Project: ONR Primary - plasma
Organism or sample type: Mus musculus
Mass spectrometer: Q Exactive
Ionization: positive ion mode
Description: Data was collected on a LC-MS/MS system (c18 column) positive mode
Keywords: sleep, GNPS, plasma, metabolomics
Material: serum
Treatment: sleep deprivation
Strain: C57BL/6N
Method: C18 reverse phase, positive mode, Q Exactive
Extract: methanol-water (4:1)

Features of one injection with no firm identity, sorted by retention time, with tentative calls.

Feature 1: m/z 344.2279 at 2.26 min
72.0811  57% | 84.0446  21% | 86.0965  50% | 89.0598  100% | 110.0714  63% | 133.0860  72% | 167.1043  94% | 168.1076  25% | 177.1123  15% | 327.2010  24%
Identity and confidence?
Best ion formula, uncertain: C14H34NO8+. Estimated probability 0.57.
Fragment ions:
327.2010: C14H31O8+ loss of NH3
177.1123: C8H17O4+
133.0860: C6H13O3+
89.0598: C4H9O2+

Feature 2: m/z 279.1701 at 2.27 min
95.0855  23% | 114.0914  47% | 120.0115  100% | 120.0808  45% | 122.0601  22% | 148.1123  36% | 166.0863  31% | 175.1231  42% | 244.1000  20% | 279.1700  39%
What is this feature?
By mass alone: 148.1123 C10H14N+, 122.0601 C7H8NO+, 120.0808 C8H10N+, 114.0914 C6H12NO+, 95.0855 C7H11+.

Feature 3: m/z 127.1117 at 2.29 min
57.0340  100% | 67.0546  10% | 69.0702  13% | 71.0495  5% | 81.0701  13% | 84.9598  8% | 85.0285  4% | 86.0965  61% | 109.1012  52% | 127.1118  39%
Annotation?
Neutral losses: H2O to 109.1012, C2H6O to 81.0701. By mass alone: 109.1012 C8H13+, 86.0965 C5H12N+, 81.0701 C6H9+, 71.0495 C4H7O+, 69.0702 C5H9+, 67.0546 C5H7+, 57.0340 C3H5O+.

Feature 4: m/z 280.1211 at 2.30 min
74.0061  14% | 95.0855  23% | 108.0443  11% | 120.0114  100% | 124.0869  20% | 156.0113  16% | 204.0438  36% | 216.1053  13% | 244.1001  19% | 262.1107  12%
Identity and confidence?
Ion C11H22NO5S+, likely [M+H]+ of C11H21NO5S; structure open. Likely class: Carboxylic acids and derivatives. Estimated probability 0.84.
Fragment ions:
262.1107: C11H20NO4S+ loss of H2O
244.1001: C11H18NO3S+ loss of 2 H2O
216.1053: C10H18NO2S+ loss of CH2O2 + H2O
120.0114: C3H6NO2S+
108.0443: C6H6NO+
95.0855: C7H11+
74.0061: C2H4NS+
Ranked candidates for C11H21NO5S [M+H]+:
CCCCCC(O)C(SCC(N)C(=O)O)C(=O)O (in silico) (0.15)
other (0.85)

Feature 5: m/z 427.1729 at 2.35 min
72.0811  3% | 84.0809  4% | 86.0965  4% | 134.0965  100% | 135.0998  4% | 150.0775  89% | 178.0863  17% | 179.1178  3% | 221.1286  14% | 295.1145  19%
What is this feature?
Formula candidates: C20H23N6O5+ (97% of fragment height). By mass alone: 150.0775 C6H8N5+, 134.0965 C9H12N+.

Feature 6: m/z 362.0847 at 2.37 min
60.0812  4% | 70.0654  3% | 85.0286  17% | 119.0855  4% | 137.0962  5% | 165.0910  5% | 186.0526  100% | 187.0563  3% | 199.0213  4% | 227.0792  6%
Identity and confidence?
Ion C15H17NNaO8+, likely [M+Na]+ of C15H17NO8; structure open. This ion alone may not settle the call. Estimated probability 0.78.
Fragment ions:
199.0213: C6H8NaO6+
186.0526: C9H9NNaO2+
165.0910: C10H13O2+
137.0962: C9H13O+
119.0855: C9H11+
85.0286: C4H5O2+

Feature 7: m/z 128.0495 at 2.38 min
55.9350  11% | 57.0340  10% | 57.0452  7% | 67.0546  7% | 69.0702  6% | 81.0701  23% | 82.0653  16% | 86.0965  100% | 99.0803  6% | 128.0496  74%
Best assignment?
Best ion formula, uncertain: C9H6N+. This ion alone may not settle the call. Some main peaks are unassigned, so the spectrum may be mixed.

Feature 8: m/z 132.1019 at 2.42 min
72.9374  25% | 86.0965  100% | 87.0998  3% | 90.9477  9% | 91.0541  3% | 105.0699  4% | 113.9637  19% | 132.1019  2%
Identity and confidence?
Tentatively Isoleucine, CCC(C)C(N)C(=O)O or a related isomer (C6H13NO2, [M+H]+). Likely class: Carboxylic acids and derivatives. Estimated probability 0.60.
Fragment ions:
132.1019: C6H14NO2+ (precursor)
86.0965: C5H12N+ loss of CH2O2
Ranked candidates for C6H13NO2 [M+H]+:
Isoleucine, CCC(C)C(N)C(=O)O (0.60)
Leucine, CC(C)CC(N)C(=O)O (0.06)
other (0.34)

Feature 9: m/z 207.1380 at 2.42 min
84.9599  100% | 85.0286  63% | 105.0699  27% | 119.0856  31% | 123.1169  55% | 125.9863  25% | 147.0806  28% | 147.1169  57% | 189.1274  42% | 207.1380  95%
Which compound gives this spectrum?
Ion C13H19O2+, likely [M+H]+ of C13H18O2; structure open. Estimated probability 0.85.
Fragment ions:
207.1380: C13H19O2+ (precursor)
189.1274: C13H17O+ loss of H2O
147.1169: C11H15+ loss of C2H4O2
147.0806: C10H11O+ loss of C3H8O
123.1169: C9H15+ loss of C4H4O2
119.0856: C9H11+ loss of C4H8O2
105.0699: C8H9+
85.0286: C4H5O2+

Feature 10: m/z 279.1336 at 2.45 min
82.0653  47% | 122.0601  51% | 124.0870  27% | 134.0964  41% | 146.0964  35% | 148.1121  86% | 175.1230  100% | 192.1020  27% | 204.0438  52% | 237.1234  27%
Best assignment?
Best ion formula, uncertain: C14H19N2O4+. Estimated probability 0.52.
Fragment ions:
237.1234: C12H17N2O3+ loss of C2H2O
192.1020: C11H14NO2+ loss of C3H5NO2
175.1230: C11H15N2+
148.1121: C10H14N+
146.0964: C10H12N+
134.0964: C9H12N+
122.0601: C7H8NO+
82.0653: C5H8N+

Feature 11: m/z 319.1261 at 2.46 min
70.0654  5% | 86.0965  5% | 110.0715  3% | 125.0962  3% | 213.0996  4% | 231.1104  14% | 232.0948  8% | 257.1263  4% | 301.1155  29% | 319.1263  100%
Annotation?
Best ion formula, uncertain: C14H20N2NaO5+. Estimated probability 0.80.
Fragment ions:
319.1263: C14H20N2NaO5+ (precursor)
301.1155: C14H18N2NaO4+ loss of H2O
257.1263: C13H18N2NaO2+ loss of CH2O3
232.0948: C11H15NNaO3+ loss of C3H5NO2
231.1104: C11H16N2NaO2+ loss of C3H4O3
213.0996: C11H14N2NaO+
125.0962: C8H13O+
86.0965: C5H12N+
70.0654: C4H8N+

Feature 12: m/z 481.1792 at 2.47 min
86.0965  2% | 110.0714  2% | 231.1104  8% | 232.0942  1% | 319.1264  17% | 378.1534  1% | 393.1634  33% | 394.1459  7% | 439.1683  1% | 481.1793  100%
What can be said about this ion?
Ion C20H30N2NaO10+, likely [M+Na]+ of C20H30N2O10; structure open. Estimated probability 0.87.
Fragment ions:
481.1793: C20H30N2NaO10+ (precursor)
439.1683: C18H28N2NaO9+ loss of C2H2O
394.1459: C17H25NNaO8+ loss of C3H5NO2
393.1634: C17H26N2NaO7+ loss of C3H4O3
319.1264: C14H20N2NaO5+
232.0942: C11H15NNaO3+
231.1104: C11H16N2NaO2+
86.0965: C5H12N+

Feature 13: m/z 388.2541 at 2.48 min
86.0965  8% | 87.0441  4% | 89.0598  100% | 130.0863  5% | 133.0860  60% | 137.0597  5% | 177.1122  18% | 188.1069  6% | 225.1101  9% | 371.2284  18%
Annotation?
[M+NH4]+ of C16H34O9, probably Octaethylene glycol, OCCOCCOCCOCCOCCOCCOCCOCCO. Likely class: Organooxygen compounds. Estimated probability 0.89.
Fragment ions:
371.2284: C16H35O9+ loss of NH3
188.1069: C12H14NO+
177.1122: C8H17O4+
137.0597: C8H9O2+
133.0860: C6H13O3+
89.0598: C4H9O2+
87.0441: C4H7O2+
Ranked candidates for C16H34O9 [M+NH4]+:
Octaethylene glycol, OCCOCCOCCOCCOCCOCCOCCOCCO (0.89)
other (0.11)

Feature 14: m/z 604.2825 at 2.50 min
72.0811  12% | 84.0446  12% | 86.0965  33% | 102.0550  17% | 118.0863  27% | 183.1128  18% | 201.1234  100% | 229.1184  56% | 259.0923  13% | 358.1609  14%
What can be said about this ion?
Tentatively CC(C)C(NC(=O)C(N)CCC(=O)O)C(=O)NC(C(=O)NC(CCC(=O)O)C(=O)NC(CCC(=O)O)C(=O)O)C(C)C or a related isomer (C25H41N5O12, [M+H]+). Likely class: Polypeptides. Estimated probability 0.52.
Fragment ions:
358.1609: C15H24N3O7+
259.0923: C10H15N2O6+
229.1184: C10H17N2O4+
201.1234: C9H17N2O3+
183.1128: C9H15N2O2+
118.0863: C5H12NO2+
102.0550: C4H8NO2+
86.0965: C5H12N+
84.0446: C4H6NO+
72.0811: C4H10N+

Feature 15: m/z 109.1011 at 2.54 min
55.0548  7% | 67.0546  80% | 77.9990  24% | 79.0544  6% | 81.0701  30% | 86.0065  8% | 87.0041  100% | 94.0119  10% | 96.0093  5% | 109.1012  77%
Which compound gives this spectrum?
Ion formula C8H13+; adduct and structure open.
